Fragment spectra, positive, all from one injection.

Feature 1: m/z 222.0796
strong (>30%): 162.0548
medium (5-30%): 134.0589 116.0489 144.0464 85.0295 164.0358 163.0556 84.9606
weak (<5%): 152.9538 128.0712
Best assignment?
Best ion formula, uncertain: C8H16NO4S+. The call may need more than this one scan. Much of the strong signal is not assigned to this ion. RT 60 s.

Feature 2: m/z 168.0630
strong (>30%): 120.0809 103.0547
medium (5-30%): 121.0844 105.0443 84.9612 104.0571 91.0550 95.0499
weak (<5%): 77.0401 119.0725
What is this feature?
Unknown. RT 67 s.

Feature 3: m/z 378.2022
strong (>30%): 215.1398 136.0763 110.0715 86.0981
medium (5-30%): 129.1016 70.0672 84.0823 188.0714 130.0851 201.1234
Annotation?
Likely Tyr-Pro-Val, CC(C)C(NC(=O)C1CCCN1C(=O)C(N)Cc1ccc(O)cc1)C(=O)O or a close isomer (C19H27N3O5, [M+H]+). RT 189 s.
Structure candidates for C19H27N3O5 [M+H]+, most likely first: Tyr-Pro-Val, CC(C)C(NC(=O)C1CCCN1C(=O)C(N)Cc1ccc(O)cc1)C(=O)O (0.72) | something else (0.28)
Assigned peaks: 110.0715 = C5H8N3+ | 129.1016 = C6H13N2O+ | 136.0763 = C8H10NO+ | 188.0714 = C11H10NO2+ (C8H18N2O3 lost) | 201.1234 = C9H17N2O3+ (C10H11NO2 lost) | 215.1398 = C10H19N2O3+ (C9H9NO2 lost)

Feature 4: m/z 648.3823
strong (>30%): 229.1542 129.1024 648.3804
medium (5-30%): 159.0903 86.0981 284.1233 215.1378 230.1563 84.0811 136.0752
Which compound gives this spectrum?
Small ions: 129.1024 C6H13N2O+, 84.0811 C5H10N+. RT 223 s.

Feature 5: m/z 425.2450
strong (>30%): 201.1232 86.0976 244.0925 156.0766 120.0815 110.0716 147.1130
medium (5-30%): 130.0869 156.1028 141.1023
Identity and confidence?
Small ions: 156.0766 C6H10N3O2+, 147.1130 C6H15N2O2+, 141.1023 C7H13N2O+, 130.0869 C6H12NO2+, 110.0716 C5H8N3+. Often a marker: 110.0716 (histidine immonium); isomers are possible. RT 226 s.

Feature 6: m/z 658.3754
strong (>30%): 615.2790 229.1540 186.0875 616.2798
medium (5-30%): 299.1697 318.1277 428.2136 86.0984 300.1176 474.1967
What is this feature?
Ion C29H52N7O10+, likely [M+H]+ of C29H51N7O10; structure open. RT 230 s.
Assigned peaks: 186.0875 = C7H12N3O3+ | 229.1540 = C11H21N2O3+ | 299.1697 = C12H27O8+ | 318.1277 = C24H16N+ | 428.2136 = C18H30N5O7+ | 474.1967 = C19H30N4O10+•

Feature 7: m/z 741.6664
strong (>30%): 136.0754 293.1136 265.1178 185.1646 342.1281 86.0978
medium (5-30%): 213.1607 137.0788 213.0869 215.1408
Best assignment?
Small ions: 136.0754 C8H10NO+. Often a marker: 136.0754 (tyrosine immonium); isomers are possible. RT 233 s.

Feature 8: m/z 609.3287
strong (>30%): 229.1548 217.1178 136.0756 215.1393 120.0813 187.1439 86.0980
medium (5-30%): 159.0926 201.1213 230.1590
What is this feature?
Small ions: 136.0756 C8H10NO+, 120.0813 C8H10N+. Often a marker: 136.0756 (tyrosine immonium), 120.0813 (phenylalanine immonium); isomers are possible. RT 236 s.

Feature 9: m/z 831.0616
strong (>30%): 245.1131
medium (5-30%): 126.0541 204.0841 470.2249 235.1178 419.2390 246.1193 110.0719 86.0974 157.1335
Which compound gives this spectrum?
Small ions: 157.1335 C8H17N2O+. RT 243 s.

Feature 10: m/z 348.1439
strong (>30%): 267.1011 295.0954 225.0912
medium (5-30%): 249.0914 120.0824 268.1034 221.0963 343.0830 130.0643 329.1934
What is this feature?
Best ion formula, uncertain: C18H22NO6+. The call may need more than this one scan. RT 245 s.
Assigned peaks: 221.0963 = C16H13O+ (C2H9NO5 lost) | 225.0912 = C15H13O2+ (C3H9NO4 lost) | 249.0914 = C17H13O2+ (CH9NO4 lost) | 267.1011 = C17H15O3+ (CH7NO3 lost) | 295.0954 = C18H15O4+ (2 H2O + NH3 lost)

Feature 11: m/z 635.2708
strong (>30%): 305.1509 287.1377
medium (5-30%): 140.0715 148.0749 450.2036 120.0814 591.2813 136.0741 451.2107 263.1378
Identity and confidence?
Best ion formula, uncertain: C33H39N4O9+. RT 245 s.
Assigned peaks: 120.0814 = C8H10N+ | 136.0741 = C6H8N4+• | 140.0715 = C7H10NO2+ | 148.0749 = C9H10NO+ | 305.1509 = C16H21N2O4+ | 450.2036 = C25H28N3O5+ (C8H11NO4 lost) | 451.2107 = C27H31O6+ (C6H8N4O3 lost) | 591.2813 = C32H39N4O7+ (CO2 lost)

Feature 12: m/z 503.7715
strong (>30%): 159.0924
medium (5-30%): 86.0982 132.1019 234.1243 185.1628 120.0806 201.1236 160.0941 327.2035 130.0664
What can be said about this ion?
Small ions: 159.0924 C10H11N2+, 132.1019 C6H14NO2+, 120.0806 C8H10N+. Often a marker: 159.0924 (tryptophan immonium), 120.0806 (phenylalanine immonium); isomers are possible. RT 277 s.

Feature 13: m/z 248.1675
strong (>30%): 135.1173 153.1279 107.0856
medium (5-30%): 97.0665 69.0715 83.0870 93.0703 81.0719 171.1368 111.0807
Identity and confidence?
Ranked ion formulas (unconfirmed): C12H26NO2S+ (56% of fragment height). If right, neutral C12H25NO2S, [M+H]+. Under C12H26NO2S+: fragments: 153.1279 C10H17O+, 135.1173 C10H15+, 111.0807 C7H11O+, 107.0856 C8H11+, 93.0703 C7H9+. RT 283 s.

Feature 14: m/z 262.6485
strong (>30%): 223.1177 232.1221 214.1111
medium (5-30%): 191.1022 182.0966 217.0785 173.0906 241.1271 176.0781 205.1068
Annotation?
No confident match or formula. RT 312 s.

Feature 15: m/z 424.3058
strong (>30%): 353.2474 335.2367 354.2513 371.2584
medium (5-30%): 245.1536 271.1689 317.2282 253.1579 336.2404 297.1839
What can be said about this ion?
Tentatively 7-Ketodeoxycholic acid, CC(CCC(=O)O)C1CCC2C3C(=O)CC4CC(O)CCC4(C)C3CC(O)C12C (C24H38O5, [M+NH4]+). RT 314 s.
Structure candidates for C24H38O5 [M+NH4]+, most likely first: 7-Ketodeoxycholic acid, CC(CCC(=O)O)C1CCC2C3C(=O)CC4CC(O)CCC4(C)C3CC(O)C12C (0.66) | something else (0.34)
Assigned peaks: 335.2367 = C24H31O+ (H11NO4 lost) | 353.2474 = C24H33O2+ (H9NO3 lost) | 371.2584 = C24H35O3+ (2 H2O + NH3 lost)

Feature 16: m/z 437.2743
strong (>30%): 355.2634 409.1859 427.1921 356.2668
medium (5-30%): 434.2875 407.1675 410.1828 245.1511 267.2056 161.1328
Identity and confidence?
Small ions: 161.1328 C12H17+. RT 333 s.

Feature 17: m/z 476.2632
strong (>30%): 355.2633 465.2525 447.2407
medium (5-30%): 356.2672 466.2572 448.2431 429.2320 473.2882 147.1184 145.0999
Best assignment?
Not annotated. RT 337 s.

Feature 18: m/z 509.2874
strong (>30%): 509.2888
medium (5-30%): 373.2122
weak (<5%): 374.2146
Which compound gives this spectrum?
Ion formula C29H42NaO6+; adduct and structure open. A better scan would help confirm this. RT 491 s.

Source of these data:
Organism or sample type: Mus musculus
Instrument: maXis
Preparation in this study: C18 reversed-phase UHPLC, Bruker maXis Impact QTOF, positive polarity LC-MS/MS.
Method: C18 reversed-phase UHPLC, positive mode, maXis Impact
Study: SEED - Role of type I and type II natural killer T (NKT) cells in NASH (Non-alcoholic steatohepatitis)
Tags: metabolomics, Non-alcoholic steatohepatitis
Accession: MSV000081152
